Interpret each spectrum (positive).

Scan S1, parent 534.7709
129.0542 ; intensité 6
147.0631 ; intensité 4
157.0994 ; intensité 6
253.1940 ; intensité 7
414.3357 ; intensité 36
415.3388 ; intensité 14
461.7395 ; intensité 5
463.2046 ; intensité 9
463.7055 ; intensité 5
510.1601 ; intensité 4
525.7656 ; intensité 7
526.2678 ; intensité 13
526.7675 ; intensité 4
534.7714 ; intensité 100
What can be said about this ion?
No annotation. Elutes at 200 s.

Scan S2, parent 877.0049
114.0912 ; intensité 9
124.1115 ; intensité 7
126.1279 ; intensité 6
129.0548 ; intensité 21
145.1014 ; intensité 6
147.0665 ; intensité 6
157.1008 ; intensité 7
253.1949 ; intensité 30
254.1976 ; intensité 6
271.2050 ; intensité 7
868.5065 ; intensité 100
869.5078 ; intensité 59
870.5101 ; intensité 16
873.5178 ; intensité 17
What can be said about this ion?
Fragments with one fitting formula: 157.1008 C12H13+, 145.1014 C11H13+, 126.1279 C8H16N+. Elutes at 208 s.

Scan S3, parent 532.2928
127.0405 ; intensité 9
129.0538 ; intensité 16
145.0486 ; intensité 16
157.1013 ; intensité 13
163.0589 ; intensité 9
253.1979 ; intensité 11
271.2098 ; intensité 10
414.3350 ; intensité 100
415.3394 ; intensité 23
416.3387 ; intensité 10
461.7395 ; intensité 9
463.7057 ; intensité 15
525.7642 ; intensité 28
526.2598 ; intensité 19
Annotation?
Candidate ion formulas, none certain: C26H46NO8S+ (score 0.11, explains 57%). Fragments with one fitting formula: 157.1013 C12H13+. Elutes at 200 s.

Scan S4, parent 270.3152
156.1767 ; intensité 3
158.1901 ; intensité 15 "C10H24N+"
159.1920 ; intensité 3
270.3152 ; intensité 100 "precursor"
Annotation?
[M]+ of C18H40N, probably Dimethyldioctylammonium, CCCCCCCC[N+](C)(C)CCCCCCCC. Likely class: Organonitrogen compounds. Elutes at 325 s.
Chance of each structure for C18H40N [M]+: Dimethyldioctylammonium, CCCCCCCC[N+](C)(C)CCCCCCCC (0.83); something else (0.17)

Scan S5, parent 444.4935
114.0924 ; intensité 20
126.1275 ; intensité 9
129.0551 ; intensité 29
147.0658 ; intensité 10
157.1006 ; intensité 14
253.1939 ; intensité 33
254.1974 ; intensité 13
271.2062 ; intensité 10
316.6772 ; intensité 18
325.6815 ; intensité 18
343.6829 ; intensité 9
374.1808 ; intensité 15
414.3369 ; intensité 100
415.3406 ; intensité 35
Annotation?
Fragments with one fitting formula: 126.1275 C8H16N+, 114.0924 C6H12NO+. Elutes at 209 s.

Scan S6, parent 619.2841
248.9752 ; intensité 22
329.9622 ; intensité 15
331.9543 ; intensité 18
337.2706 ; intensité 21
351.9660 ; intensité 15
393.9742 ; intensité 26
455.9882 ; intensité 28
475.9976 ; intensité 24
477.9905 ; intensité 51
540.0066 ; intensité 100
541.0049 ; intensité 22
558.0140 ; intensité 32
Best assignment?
Ion formula C27H49NaO12P+; adduct and structure open. This scan alone may not settle the call. Much of the strong signal is not assigned to this ion. Elutes at 320 s.

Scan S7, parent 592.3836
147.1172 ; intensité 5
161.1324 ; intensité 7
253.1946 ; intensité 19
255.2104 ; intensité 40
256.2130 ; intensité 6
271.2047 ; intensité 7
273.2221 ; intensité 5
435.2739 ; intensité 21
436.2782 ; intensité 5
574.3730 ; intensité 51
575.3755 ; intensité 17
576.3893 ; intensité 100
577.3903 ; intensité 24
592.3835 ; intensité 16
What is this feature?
Ion C33H54NO8+, likely [M+H]+ of C33H53NO8; structure open. Elutes at 174 s.

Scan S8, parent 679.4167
219.1741 ; intensité 4 "C15H23O+"
323.1752 ; intensité 5
679.4163 ; intensité 100 "precursor"
What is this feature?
Ion C39H60NaO8+, likely [M+Na]+ of C39H60O8; structure open. This scan alone may not settle the call. Elutes at 442 s.
Chance of each structure for C39H60O8 [M+Na]+: CC(C)(C)c1cc(CCC(=O)OCC(CO)(CO)COC(=O)CCc2cc(C(C)(C)C)c(O)c(C(C)(C)C)c2)cc(C(C)(C)C)c1O (0.37); something else (0.63)

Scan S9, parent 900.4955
129.0547 ; intensité 18 "C6H9O3+"
133.1021 ; intensité 4 "C10H13+"
145.0489 ; intensité 5 "C6H9O4+"
147.0655 ; intensité 15 "C6H11O4+"
147.1164 ; intensité 5 "C11H15+"
149.0962 ; intensité 8 "C10H13O+"
157.1008 ; intensité 6 "C12H13+"
253.1949 ; intensité 35 "C19H25+"
254.1984 ; intensité 7
271.2056 ; intensité 9 "C19H27O+"
882.4835 ; intensité 100 "C45H72NO16+"
883.4856 ; intensité 48
884.4883 ; intensité 13
900.4945 ; intensité 14 "precursor"
Annotation?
Tentatively CC1CNC2(OC3CC4C5CC=C6CC(OC7OC(CO)C(O)C(OC8OC(CO)C(O)C(O)C8O)C7OC7OC(C)C(O)C(O)C7O)CCC6(C)C5CCC4(C)C3C2C)C(O)C1 or a related isomer (C45H73NO17, [M+H]+). Likely class: Steroids and steroid derivatives. Elutes at 169 s.

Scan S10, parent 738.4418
109.1004 ; intensité 4 "C8H13+"
127.0392 ; intensité 7 "C6H7O3+"
145.0495 ; intensité 7 "C6H9O4+"
148.1212 ; intensité 4
157.1021 ; intensité 8 "C12H13+"
158.1006 ; intensité 5
253.1943 ; intensité 15 "C19H25+"
254.1964 ; intensité 6
271.2039 ; intensité 9 "C19H27O+"
396.3202 ; intensité 5
414.3399 ; intensité 6
720.4282 ; intensité 7 "C39H62NO11+"
721.4370 ; intensité 4
738.4396 ; intensité 100 "precursor"
What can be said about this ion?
Tentatively CC1CCC2(NC1)OC1CC3C4CC=C5CC(OC6OC(CO)C(O)C(OC7OC(CO)C(O)C(O)C7O)C6O)CCC5(C)C4CCC3(C)C1C2C or a related isomer (C39H63NO12, [M+H]+). Elutes at 205 s.
Chance of each structure for C39H63NO12 [M+H]+: CC1CCC2(NC1)OC1CC3C4CC=C5CC(OC6OC(CO)C(O)C(OC7OC(CO)C(O)C(O)C7O)C6O)CCC5(C)C4CCC3(C)C1C2C (0.21); CC1CCC2(NC1)OC1CC3C4CC=C5CC(OC6OC(CO)C(OC7OC(CO)C(O)C(O)C7O)C(O)C6O)CCC5(C)C4CCC3(C)C1C2C (in silico) (0.07); something else (0.72)

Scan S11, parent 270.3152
158.1889 ; intensité 26 "C10H24N+"
159.1942 ; intensité 3
270.3152 ; intensité 100 "precursor"
What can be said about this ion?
Ion formula probably C18H40N+. Likely class: Organonitrogen compounds. Elutes at 323 s.

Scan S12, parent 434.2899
109.1006 ; intensité 3
135.1160 ; intensité 2
147.0439 ; intensité 25 "C9H7O2+"
148.0489 ; intensité 3
165.0542 ; intensité 9 "C9H9O3+"
252.2318 ; intensité 33 "C16H30NO+"
253.2341 ; intensité 5
270.2432 ; intensité 100 "C16H32NO2+"
271.2453 ; intensité 19
434.2899 ; intensité 4 "precursor"
Annotation?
Ion formula probably C25H40NO5+. Elutes at 259 s.

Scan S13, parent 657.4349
149.0598 ; intensité 13 "C9H9O2+"
163.1124 ; intensité 27 "C11H15O+"
219.1744 ; intensité 21 "C15H23O+"
220.1764 ; intensité 8
267.1232 ; intensité 88 "C14H19O5+"
268.1239 ; intensité 19
323.1857 ; intensité 100 "C18H27O5+"
324.1879 ; intensité 31
379.2482 ; intensité 7 "C22H35O5+"
415.1742 ; intensité 33 "C23H27O7+"
416.1806 ; intensité 8
433.1859 ; intensité 12 "C23H29O8+"
471.2352 ; intensité 17 "C27H35O7+"
527.2985 ; intensité 14 "C31H43O7+"
Which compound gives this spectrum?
Tentatively CC(C)(C)c1cc(CCC(=O)OCC(CO)(CO)COC(=O)CCc2cc(C(C)(C)C)c(O)c(C(C)(C)C)c2)cc(C(C)(C)C)c1O (C39H60O8, [M+H]+). Likely class: Benzene and substituted derivatives. Elutes at 441 s.
Chance of each structure for C39H60O8 [M+H]+: CC(C)(C)c1cc(CCC(=O)OCC(CO)(CO)COC(=O)CCc2cc(C(C)(C)C)c(O)c(C(C)(C)C)c2)cc(C(C)(C)C)c1O (0.65); CC(C)(C)c1cc(CCC(=O)OCC(C)(COC(=O)CCc2cc(C(C)(C)C)c(O)c(C(C)(C)C)c2)C(O)O)cc(C(C)(C)C)c1O (0.07); something else (0.28)

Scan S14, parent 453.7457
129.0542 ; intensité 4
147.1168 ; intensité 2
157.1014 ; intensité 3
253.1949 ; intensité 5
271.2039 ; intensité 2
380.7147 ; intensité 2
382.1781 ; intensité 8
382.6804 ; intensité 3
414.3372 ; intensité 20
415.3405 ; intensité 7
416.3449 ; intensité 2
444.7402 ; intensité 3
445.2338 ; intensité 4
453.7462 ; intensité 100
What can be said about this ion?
Fragments with one fitting formula: 157.1014 C12H13+, 147.1168 C11H15+. Elutes at 206 s.

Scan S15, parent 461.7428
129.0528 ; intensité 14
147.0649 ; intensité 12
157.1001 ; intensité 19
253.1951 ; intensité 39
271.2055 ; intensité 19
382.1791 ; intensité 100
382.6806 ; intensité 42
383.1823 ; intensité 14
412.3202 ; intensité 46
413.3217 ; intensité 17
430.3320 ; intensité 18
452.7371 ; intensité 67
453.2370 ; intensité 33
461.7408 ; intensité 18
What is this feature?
Unknown. Elutes at 169 s.

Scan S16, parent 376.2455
136.1125 ; intensité 4 "C9H14N+"
164.1098 ; intensité 4
264.1199 ; intensité 21 "C12H19NNaO4+"
316.2223 ; intensité 12 "C18H31NNaO2+"
317.2263 ; intensité 4
376.2455 ; intensité 100 "precursor"
Annotation?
Ion formula probably C20H35NNaO4+. Elutes at 405 s.

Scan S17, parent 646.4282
216.1394 ; intensité 13 "C14H18NO+"
234.1494 ; intensité 6 "C14H20NO2+"
262.1433 ; intensité 11
263.1436 ; intensité 6 "C19H19O+"
280.1534 ; intensité 14
414.2598 ; intensité 9 "C23H37NNaO4+"
474.2829 ; intensité 16 "C25H41NNaO6+"
526.3882 ; intensité 8
534.3027 ; intensité 9 "C27H45NNaO8+"
586.4071 ; intensité 26 "C33H57NNaO6+"
587.4111 ; intensité 14
588.4176 ; intensité 5
644.4084 ; intensité 8
646.4277 ; intensité 100 "precursor"
Identity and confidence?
Ion formula probably C35H61NNaO8+. Elutes at 500 s.

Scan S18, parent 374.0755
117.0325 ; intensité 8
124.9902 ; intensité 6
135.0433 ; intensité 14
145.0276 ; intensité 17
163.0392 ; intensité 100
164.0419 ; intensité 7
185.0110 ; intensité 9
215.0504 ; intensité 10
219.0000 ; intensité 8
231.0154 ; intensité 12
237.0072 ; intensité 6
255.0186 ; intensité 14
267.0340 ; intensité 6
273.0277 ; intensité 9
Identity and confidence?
Unassigned. Elutes at 125 s.

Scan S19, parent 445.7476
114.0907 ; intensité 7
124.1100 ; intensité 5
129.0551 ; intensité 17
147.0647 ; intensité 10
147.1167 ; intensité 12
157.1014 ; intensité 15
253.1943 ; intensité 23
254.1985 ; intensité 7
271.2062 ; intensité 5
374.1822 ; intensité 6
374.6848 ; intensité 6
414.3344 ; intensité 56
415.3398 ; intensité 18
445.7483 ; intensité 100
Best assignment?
Fragments with one fitting formula: 157.1014 C12H13+, 147.1167 C11H15+. Elutes at 210 s.

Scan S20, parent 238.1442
109.0644 ; intensité 6 "C7H9O+"
136.1122 ; intensité 11 "C9H14N+"
137.0956 ; intensité 5 "C9H13O+"
137.1140 ; intensité 2
148.0753 ; intensité 7 "C9H10NO+"
149.0808 ; intensité 2
150.1270 ; intensité 3
178.1228 ; intensité 100 "C11H16NO+"
179.1257 ; intensité 12
238.1438 ; intensité 29 "precursor"
Annotation?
Ion C13H20NO3+, likely [M+H]+ of C13H19NO3; structure open. Elutes at 259 s.

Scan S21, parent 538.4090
121.1015 ; intensité 5 "C9H13+"
162.1271 ; intensité 14 "C11H16N+"
163.1099 ; intensité 12
181.1227 ; intensité 11 "C11H17O2+"
190.1243 ; intensité 19
191.1046 ; intensité 7
208.1321 ; intensité 14 "C12H18NO2+"
209.1211 ; intensité 9
218.1175 ; intensité 7 "C13H16NO2+"
236.1279 ; intensité 100 "C13H18NO3+"
237.1291 ; intensité 13
254.1379 ; intensité 23 "C13H20NO4+"
255.1458 ; intensité 6
282.2773 ; intensité 7 "C18H36NO+"
Which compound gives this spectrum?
Ion formula probably C31H56NO6+. Elutes at 504 s.

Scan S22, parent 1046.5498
124.1115 ; intensité 5 "C8H14N+"
129.0533 ; intensité 11 "C6H9O3+"
147.0666 ; intensité 6
392.2934 ; intensité 7 "C27H38NO+"
394.3150 ; intensité 5 "C20H44NO6+"
412.3186 ; intensité 8 "C27H42NO2+"
428.3064 ; intensité 6
430.3335 ; intensité 10 "C27H44NO3+"
431.3321 ; intensité 5 "C31H43O+"
1010.5381 ; intensité 5 "C51H80NO19+"
1044.5219 ; intensité 6
1046.5508 ; intensité 100 "precursor"
Identity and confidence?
Ion C51H84NO21+, likely [M+H]+ of C51H83NO21; structure open. Likely class: Steroids and steroid derivatives. Elutes at 178 s.
Chance of each structure for C51H83NO21 [M+H]+: Solaradixine, CC1CCC2(NC1)OC1CC3C4CC=C5CC(OC6OC(CO)C(O)C(OC7OC(CO)C(O)C(O)C7OC7OC(CO)C(O)C(O)C7O)C6OC6OC(C)C(O)C(O)C6O)CCC5(C)C4CCC3(C)C1C2C (0.22); CC1CNC2(OC3CC4C5CC=C6CC(OC7OC(CO)C(O)C(OC8OC(CO)CC(O)C8OC8OC(CO)C(O)C(O)C8O)C7OC7OC(C)C(O)C(O)C7O)CCC6(C)C5CCC4(C)C3C2C)C(O)C1 (in silico) (0.03); something else (0.75)

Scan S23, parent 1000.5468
111.0451 ; intensité 8 "C6H7O2+"
114.0916 ; intensité 10 "C6H12NO+"
115.0400 ; intensité 9 "C5H7O3+"
126.1285 ; intensité 7 "C8H16N+"
129.0547 ; intensité 7 "C6H9O3+"
157.1022 ; intensité 11 "C12H13+"
253.1935 ; intensité 27 "C19H25+"
254.1972 ; intensité 15
271.2039 ; intensité 8 "C19H27O+"
396.3260 ; intensité 8 "C27H42NO+"
414.3354 ; intensité 9 "C27H44NO2+"
982.5299 ; intensité 12 "C50H80NO18+"
983.5303 ; intensité 15
1000.5445 ; intensité 100 "precursor"
What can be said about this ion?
Tentatively CC1CCC2(NC1)OC1CC3C4CC=C5CC(OC6OC(CO)C(OC7OC(C)C(O)C(O)C7OC7OCC(O)C(O)C7O)C(O)C6OC6OC(C)C(O)C(O)C6O)CCC5(C)C4CCC3(C)C1C2C or a related isomer (C50H81NO19, [M+H]+). Likely class: Steroids and steroid derivatives. Elutes at 207 s.
Chance of each structure for C50H81NO19 [M+H]+: CC1CCC2(NC1)OC1CC3C4CC=C5CC(OC6OC(CO)C(OC7OC(C)C(O)C(O)C7OC7OCC(O)C(O)C7O)C(O)C6OC6OC(C)C(O)C(O)C6O)CCC5(C)C4CCC3(C)C1C2C (0.10); CC1CCC2(NC1)OC1CC3C4CC=C5CC(OC6OC(CO)C(OC7OC(C)C(O)C(O)C7O)C(OC7OCC(O)C(O)C7O)C6OC6OC(C)C(O)C(O)C6O)CCC5(C)C4CCC3(C)C1C2C (0.04); something else (0.86)

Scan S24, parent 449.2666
95.0843 ; intensité 4
109.1012 ; intensité 9 "C8H13+"
113.0004 ; intensité 17 "CH6O4P+"
119.0870 ; intensité 3
123.1165 ; intensité 4
133.1017 ; intensité 4
135.1174 ; intensité 3
139.1133 ; intensité 3
169.0255 ; intensité 12 "C4H10O5P+"
187.0367 ; intensité 5 "C4H12O6P+"
263.2367 ; intensité 7 "C18H31O+"
337.2740 ; intensité 100 "C21H37O3+"
338.2766 ; intensité 19
339.2776 ; intensité 4
What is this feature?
Tentatively CCCCCC=CCC=CCCCCCCCC(=O)OCC(O)COP(=O)(O)OC or a related isomer (C22H41O7P, [M+H]+). Likely class: Glycerophospholipids. Elutes at 372 s.
Chance of each structure for C22H41O7P [M+H]+: CCCCCC=CCC=CCCCCCCCC(=O)OCC(O)COP(=O)(O)OC (0.60); CCCCCC=CCC=CCCCCCCCC(=O)OC(CO)COP(=O)(O)OC (in silico) (0.04); something else (0.36)

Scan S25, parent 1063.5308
127.0390 ; intensité 12 "C6H7O3+"
145.0501 ; intensité 34 "C6H9O4+"
145.1004 ; intensité 8 "C11H13+"
157.1000 ; intensité 21 "C12H13+"
163.0599 ; intensité 19 "C6H11O5+"
253.1948 ; intensité 100 "C19H25+"
254.1983 ; intensité 17
255.2110 ; intensité 10 "C19H27+"
271.2046 ; intensité 47 "C19H27O+"
272.2090 ; intensité 10
397.3123 ; intensité 9 "C27H41O2+"
415.3204 ; intensité 19 "C27H43O3+"
868.5027 ; intensité 9
884.5017 ; intensité 9
Which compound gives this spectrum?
Tentatively CC(CCC1(O)OC2CC3C4CC=C5CC(OC6OC(CO)C(OC7OC(CO)C(O)C(O)C7OC7OC(CO)C(O)C(O)C7O)C(O)C6O)CCC5(C)C4CCC3(C)C2C1C)COC1OC(CO)C(O)C(O)C1O or a related isomer (C51H84O24, [M+H-H2O]+). Likely class: Steroids and steroid derivatives. Elutes at 208 s.

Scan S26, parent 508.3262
109.1018 ; intensité 3
147.0450 ; intensité 20 "C9H7O2+"
165.0542 ; intensité 14 "C9H9O3+"
235.2020 ; intensité 3
252.2326 ; intensité 45 "C16H30NO+"
253.2349 ; intensité 13
270.2419 ; intensité 12 "C16H32NO2+"
271.2438 ; intensité 4
308.2623 ; intensité 4
326.2677 ; intensité 40 "C19H36NO3+"
327.2721 ; intensité 11
344.2797 ; intensité 100 "C19H38NO4+"
345.2829 ; intensité 25
508.3260 ; intensité 15 "precursor"
Annotation?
Ion formula probably C28H46NO7+. Elutes at 245 s.

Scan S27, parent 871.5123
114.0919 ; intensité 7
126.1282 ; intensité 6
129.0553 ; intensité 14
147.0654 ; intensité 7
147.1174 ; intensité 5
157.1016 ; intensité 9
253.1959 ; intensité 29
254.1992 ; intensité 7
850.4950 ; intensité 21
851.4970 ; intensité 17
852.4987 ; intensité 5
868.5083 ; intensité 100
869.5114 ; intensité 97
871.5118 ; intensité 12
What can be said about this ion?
Fragments with one fitting formula: 157.1016 C12H13+, 126.1282 C8H16N+. Elutes at 210 s.

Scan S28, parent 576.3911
114.0913 ; intensité 2 "C6H12NO+"
126.1275 ; intensité 1 "C8H16N+"
147.1167 ; intensité 2 "C11H15+"
157.1009 ; intensité 3 "C12H13+"
159.1162 ; intensité 1 "C12H15+"
171.1165 ; intensité 1 "C13H15+"
253.1954 ; intensité 11 "C19H25+"
254.1976 ; intensité 2
271.2060 ; intensité 3 "C19H27O+"
396.3253 ; intensité 1 "C27H42NO+"
433.2594 ; intensité 1 "C25H37O6+"
558.3790 ; intensité 6 "C33H52NO6+"
559.3798 ; intensité 2
576.3912 ; intensité 100 "precursor"
Best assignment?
Tentatively 3beta-{O-glucopyranosyloxy}-22alphaN-spirosol-5-ene, CC1CCC2(NC1)OC1CC3C4CC=C5CC(OC6OC(CO)C(O)C(O)C6O)CCC5(C)C4CCC3(C)C1C2C or a related isomer (C33H53NO7, [M+H]+). Likely class: Steroids and steroid derivatives. Elutes at 206 s.
Chance of each structure for C33H53NO7 [M+H]+: 3beta-{O-glucopyranosyloxy}-22alphaN-spirosol-5-ene, CC1CCC2(NC1)OC1CC3C4CC=C5CC(OC6OC(CO)C(O)C(O)C6O)CCC5(C)C4CCC3(C)C1C2C (0.57); something else (0.43)

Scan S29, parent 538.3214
113.0237 ; intensité 6 "C5H5O3+"
141.0175 ; intensité 10 "C6H5O4+"
145.0485 ; intensité 5 "C6H9O4+"
252.2330 ; intensité 27 "C16H30NO+"
253.2344 ; intensité 18
270.2422 ; intensité 5 "C16H32NO2+"
326.2691 ; intensité 25 "C19H36NO3+"
344.2794 ; intensité 100 "C19H38NO4+"
345.2829 ; intensité 13
362.2923 ; intensité 22 "C19H40NO5+"
363.2910 ; intensité 7 "C23H39O3+"
520.3099 ; intensité 17 "C25H46NO10+"
521.3115 ; intensité 13
538.3215 ; intensité 46 "precursor"
Annotation?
Ion formula probably C25H48NO11+. Elutes at 182 s.

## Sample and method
Organism: Solanum umbelliferum
Acquired on: maXis
Sample: material: stem; method: maXis QTOF, C18, positive mode
Study: 3D Nightshade MaXis
